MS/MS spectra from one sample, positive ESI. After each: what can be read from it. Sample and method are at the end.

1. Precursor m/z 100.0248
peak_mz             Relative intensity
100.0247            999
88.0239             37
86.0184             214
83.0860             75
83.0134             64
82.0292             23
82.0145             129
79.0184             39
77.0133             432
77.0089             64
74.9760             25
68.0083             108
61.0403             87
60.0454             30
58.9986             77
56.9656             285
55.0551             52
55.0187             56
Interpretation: Losses from the precursor: H2O to 82.0145. tR 45 s.

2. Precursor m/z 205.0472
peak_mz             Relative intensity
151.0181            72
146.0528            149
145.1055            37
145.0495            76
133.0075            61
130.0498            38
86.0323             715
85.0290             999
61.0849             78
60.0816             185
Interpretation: Best ion formula, uncertain: C6H14KO5+. This ion alone may not settle the call. tR 75 s.

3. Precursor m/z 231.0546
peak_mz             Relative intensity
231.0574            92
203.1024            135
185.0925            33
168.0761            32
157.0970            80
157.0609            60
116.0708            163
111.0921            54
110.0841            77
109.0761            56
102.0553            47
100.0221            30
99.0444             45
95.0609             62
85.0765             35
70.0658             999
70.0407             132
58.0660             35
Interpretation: Formula candidates: C7H11N4O3S+ 0.62. Top candidate: [M+H]+ of C7H10N4O3S. If C7H11N4O3S+: fragments: 157.0609 C6H9N2O3+, 116.0708 C5H10NO2+, 111.0921 C6H11N2+, 109.0761 C6H9N2+, 102.0553 C4H8NO2+, 99.0444 C5H7O2+, 95.0609 C5H7N2+, 70.0658 C4H8N+. tR 76 s.

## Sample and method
Sample origin: Homo sapiens
Study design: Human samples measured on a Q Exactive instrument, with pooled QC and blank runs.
Run details: method: Q Exactive
Title: data grenoble-08-06-2020-blabla
